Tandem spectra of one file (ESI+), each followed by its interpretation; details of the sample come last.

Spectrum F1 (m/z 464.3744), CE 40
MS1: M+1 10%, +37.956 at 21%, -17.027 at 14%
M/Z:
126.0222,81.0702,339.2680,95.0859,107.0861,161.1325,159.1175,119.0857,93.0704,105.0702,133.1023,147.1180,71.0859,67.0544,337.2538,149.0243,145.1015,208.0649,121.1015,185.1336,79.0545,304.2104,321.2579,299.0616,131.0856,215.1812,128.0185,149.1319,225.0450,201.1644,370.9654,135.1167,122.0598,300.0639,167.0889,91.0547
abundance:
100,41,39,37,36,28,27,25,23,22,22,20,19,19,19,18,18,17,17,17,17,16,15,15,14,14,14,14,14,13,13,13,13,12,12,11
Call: Low-mass fragments fit 161.1325 C12H17+, 159.1175 C12H15+, 145.1015 C11H13+, 135.1167 C10H15+, 131.0856 C10H11+, 121.1015 C9H13+, 119.0857 C9H11+, 107.0861 C8H11+, 105.0702 C8H9+, 95.0859 C7H11+, 93.0704 C7H9+, 91.0547 C7H7+, 81.0702 C6H9+, 79.0545 C6H7+, 71.0859 C5H11+, 67.0544 C5H7+. No confident formula. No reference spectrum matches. Retention 154 s.

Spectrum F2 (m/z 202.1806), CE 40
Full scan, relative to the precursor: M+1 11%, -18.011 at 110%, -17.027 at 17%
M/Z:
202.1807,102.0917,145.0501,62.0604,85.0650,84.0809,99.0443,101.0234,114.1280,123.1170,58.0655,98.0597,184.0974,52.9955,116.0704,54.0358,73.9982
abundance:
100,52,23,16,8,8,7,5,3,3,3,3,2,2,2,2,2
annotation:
C11H24NO2+ precursor,C5H12NO+,-,C2H8NO+,C5H9O+,C5H10N+,C5H7O2+,-,C7H16N+ (C4H8O2 lost),C9H15+ (C2H9NO2 lost),C3H8N+,C5H8NO+,-,-,-,-,-
Call: [M+H]+ of C11H23NO2; best candidate, uncertain: 4-Hydroxy-1-(2-hydroxyethyl)-2,2,6,6-tetramethylpiperidine, CC1(C)CC(O)CC(C)(C)N1CCO. Retention 138 s.
Candidates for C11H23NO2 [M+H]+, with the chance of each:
- 4-Hydroxy-1-(2-hydroxyethyl)-2,2,6,6-tetramethylpiperidine, CC1(C)CC(O)CC(C)(C)N1CCO: 0.64
- 1-(2-hydroxyethyl)-2,2,5,6-tetramethylpiperidin-4-ol, CC1C(O)CC(C)(C)N(CCO)C1C: 0.04
- not listed: 0.32

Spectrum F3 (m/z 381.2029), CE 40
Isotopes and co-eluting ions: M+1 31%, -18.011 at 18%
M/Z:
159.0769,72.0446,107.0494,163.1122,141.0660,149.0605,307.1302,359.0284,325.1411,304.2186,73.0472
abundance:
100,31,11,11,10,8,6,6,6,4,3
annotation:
C6H11N2O3+,C3H6NO+,C7H7O+,C11H15O+,C6H9N2O2+,C9H9O2+,C15H19N2O5+ (C4H10O lost),-,C15H21N2O6+ (C4H8 lost),-,-
Call: C19H29N2O6+; most likely C19H28N2O6 as [M+H]+. No structure assigned. Retention 144 s.

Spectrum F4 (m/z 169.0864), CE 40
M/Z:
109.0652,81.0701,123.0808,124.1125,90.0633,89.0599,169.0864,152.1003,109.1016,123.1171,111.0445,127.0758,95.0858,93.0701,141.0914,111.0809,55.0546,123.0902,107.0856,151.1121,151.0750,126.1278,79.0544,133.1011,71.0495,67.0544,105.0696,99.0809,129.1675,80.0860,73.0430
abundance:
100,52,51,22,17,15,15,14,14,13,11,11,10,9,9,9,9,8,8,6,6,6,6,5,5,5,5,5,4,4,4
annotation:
C7H9O+ (C2H4O2 lost),C6H9+ (C3H4O3 lost),C8H11O+ (CH2O2 lost),-,-,C4H9O2+ (C5H4O lost),C9H13O3+ precursor,-,-,-,C6H7O2+ (C3H6O lost),C7H11O2+ (C2H2O lost),C7H11+ (C2H2O3 lost),C7H9+ (C2H4O3 lost),C8H13O2+ (CO lost),C7H11O+ (C2H2O2 lost),C4H7+,-,C8H11+ (CH2O3 lost),-,C9H11O2+ (H2O lost),-,C6H7+ (C3H6O3 lost),-,C4H7O+ (C5H6O2 lost),C5H7+,C8H9+ (CH2O2 + H2O lost),C6H11O+ (C3H2O2 lost),-,-,-
Call: C9H13O3+; most likely C9H12O3 as [M+H]+. No structure assigned. The spectrum may be mixed. Retention 149 s.
Candidates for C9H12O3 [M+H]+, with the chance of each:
- 3-methyl-2-(3-oxobutyl)-2H-furan-5-one, CC(=O)CCC1OC(=O)C=C1C: 0.26
- 3,5-dimethyl-5-(2-oxopropyl)furan-2-one, CC(=O)CC1(C)C=C(C)C(=O)O1: 0.14
- CC(=O)CCC1=C(C)COC1=O (in silico): 0.05
- not listed: 0.55

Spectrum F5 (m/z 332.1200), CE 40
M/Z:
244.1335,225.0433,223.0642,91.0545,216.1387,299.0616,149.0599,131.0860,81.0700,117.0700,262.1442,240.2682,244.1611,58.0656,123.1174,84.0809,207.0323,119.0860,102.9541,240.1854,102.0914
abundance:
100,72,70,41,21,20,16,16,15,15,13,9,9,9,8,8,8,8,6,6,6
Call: Reads as siloxane background ion. Retention 156 s.

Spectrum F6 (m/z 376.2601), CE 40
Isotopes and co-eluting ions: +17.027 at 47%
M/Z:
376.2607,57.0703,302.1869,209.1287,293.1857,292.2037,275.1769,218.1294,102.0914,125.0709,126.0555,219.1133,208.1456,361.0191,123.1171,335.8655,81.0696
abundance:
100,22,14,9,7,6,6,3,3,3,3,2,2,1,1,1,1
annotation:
C21H34N3O3+ precursor,C4H9+,C17H24N3O2+ (C4H10O lost),C11H17N2O2+,-,C16H26N3O2+ (C5H8O lost),C16H23N2O2+,C12H16N3O+,C5H12NO+,C6H9N2O+,C6H8NO2+,C12H15N2O2+,C11H18N3O+,-,C9H15+,-,C6H9+
Call: [M+H]+ of C21H33N3O3; a weak lead is CC(C)(C)C(=O)Nc1cc(NC(=O)C(C)(C)C)cc(NC(=O)C(C)(C)C)c1 or something close to it. Class: Benzene and substituted derivatives. Retention 151 s.
Candidates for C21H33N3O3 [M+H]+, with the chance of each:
- CC(C)(C)C(=O)Nc1cc(NC(=O)C(C)(C)C)cc(NC(=O)C(C)(C)C)c1: 0.43
- not listed: 0.57

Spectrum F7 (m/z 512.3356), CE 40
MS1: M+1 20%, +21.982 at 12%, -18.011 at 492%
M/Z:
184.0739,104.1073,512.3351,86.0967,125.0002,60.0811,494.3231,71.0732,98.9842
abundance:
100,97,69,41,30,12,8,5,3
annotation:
C5H15NO4P+,C5H14NO+,C24H51NO8P+ precursor,C5H12N+,C2H6O4P+,C3H10N+,-,-,-
Call: Tentatively the lipid LPC 16:0;O (C24H50NO8P, [M+H]+). Retention 167 s.

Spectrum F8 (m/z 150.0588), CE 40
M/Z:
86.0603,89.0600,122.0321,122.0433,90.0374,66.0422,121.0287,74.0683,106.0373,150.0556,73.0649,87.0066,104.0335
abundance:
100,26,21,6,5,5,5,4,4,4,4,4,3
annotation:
C4H8NO+ (CH4OS lost),C4H9O2+ (CH3NS lost),-,-,C3H8NS+ (C2H4O2 lost),-,-,-,-,-,-,-,-
Call: Tentative composition C5H12NO2S+. The call may need more than this one scan. Retention 167 s.

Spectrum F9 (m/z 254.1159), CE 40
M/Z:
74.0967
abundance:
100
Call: Low-mass fragments fit 74.0967 C4H12N+. Tentative formulas, best first: C9H21NO5P+ (84% of fragment height). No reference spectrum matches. Retention 143 s.

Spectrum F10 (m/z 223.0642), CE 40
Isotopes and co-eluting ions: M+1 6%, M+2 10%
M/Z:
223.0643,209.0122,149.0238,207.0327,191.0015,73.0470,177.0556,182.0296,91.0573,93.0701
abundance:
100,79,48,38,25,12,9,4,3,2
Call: Reads as metal adduct ion. Retention 144 s.

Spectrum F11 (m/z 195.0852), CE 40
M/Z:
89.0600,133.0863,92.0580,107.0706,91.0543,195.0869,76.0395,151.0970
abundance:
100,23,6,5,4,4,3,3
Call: Low-mass fragments fit 133.0863 C6H13O3+, 107.0706 C4H11O3+, 89.0600 C4H9O2+. No confident formula. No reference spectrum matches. The spectrum may be mixed. Retention 164 s.

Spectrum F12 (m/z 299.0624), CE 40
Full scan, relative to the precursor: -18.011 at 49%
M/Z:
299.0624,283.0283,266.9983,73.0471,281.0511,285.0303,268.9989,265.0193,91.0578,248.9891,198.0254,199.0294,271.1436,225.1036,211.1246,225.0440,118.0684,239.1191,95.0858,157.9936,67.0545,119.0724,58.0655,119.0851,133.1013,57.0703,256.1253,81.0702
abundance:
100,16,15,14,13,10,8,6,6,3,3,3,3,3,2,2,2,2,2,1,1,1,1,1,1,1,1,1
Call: Reads as metal adduct ion. Retention 159 s.

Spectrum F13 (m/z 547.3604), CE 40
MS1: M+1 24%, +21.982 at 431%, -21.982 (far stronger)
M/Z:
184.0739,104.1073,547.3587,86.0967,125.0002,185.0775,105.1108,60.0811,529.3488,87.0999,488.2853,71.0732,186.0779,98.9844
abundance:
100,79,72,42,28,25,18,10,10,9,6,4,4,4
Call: Tentatively the lipid LPC 20:3 (C28H52NO7P, [M+H]+). What was isolated is the M+1 isotope of that ion. Retention 159 s.

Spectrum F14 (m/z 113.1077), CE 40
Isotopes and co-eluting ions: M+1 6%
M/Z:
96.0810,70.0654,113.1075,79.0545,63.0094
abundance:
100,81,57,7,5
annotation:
C6H10N+ (NH3 lost),C4H8N+ (C2H5N lost),C6H13N2+ precursor,-,-
Call: C6H13N2+; most likely C6H12N2 as [M+H]+. No structure assigned. Retention 161 s.

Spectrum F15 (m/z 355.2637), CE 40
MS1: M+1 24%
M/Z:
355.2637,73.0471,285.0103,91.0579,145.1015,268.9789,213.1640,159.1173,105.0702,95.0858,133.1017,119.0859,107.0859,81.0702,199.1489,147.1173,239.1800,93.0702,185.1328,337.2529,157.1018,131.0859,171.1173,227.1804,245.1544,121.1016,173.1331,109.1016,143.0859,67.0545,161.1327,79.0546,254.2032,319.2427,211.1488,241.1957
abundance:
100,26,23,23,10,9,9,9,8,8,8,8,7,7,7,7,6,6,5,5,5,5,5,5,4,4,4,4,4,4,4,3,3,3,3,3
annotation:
C24H35O2+ precursor,-,-,-,C11H13+,-,C16H21+,C12H15+,C8H9+,C7H11+,C10H13+,C9H11+,C8H11+,C6H9+,C15H19+,C11H15+,C18H23+,C7H9+,C14H17+,C24H33O+ (H2O lost),C12H13+,C10H11+,C13H15+,C17H23+,C16H21O2+,C9H13+,C13H17+,C8H13+,C11H11+,C5H7+,C12H17+,C6H7+,C19H26+•,C24H31+ (2 H2O lost),C16H19+,C18H25+
Call: C24H35O2+; most likely C24H38O4 as [M+H-2H2O]+. No structure assigned. Retention 166 s.
Candidates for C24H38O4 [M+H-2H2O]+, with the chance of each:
- Apocholic acid, CC(CCC(=O)O)C1CCC2=C3CCC4CC(O)CCC4(C)C3CC(O)C21C: 0.19
- CC(CCC(=O)O)C1CCC2C3C(O)CC4CCC=CC4(C)C3CC(O)C12C: 0.06
- not listed: 0.75

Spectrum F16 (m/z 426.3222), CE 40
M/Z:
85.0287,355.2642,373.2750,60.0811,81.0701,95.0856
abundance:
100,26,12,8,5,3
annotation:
C4H5O2+,C24H35O2+ (H9NO3 lost),C24H37O3+ (2 H2O + NH3 lost),C3H10N+,C6H9+,-
Call: Tentative composition C24H44NO5+. The spectrum may be mixed. Retention 166 s.

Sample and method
MS platform: Thermo Q Exactive HF-X Orbitrap
Preparation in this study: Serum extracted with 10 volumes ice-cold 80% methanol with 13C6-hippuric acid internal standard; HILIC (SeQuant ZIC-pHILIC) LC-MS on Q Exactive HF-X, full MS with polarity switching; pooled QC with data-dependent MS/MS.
Run type: pooled QC
Method: positive ion data-dependent MS/MS
Run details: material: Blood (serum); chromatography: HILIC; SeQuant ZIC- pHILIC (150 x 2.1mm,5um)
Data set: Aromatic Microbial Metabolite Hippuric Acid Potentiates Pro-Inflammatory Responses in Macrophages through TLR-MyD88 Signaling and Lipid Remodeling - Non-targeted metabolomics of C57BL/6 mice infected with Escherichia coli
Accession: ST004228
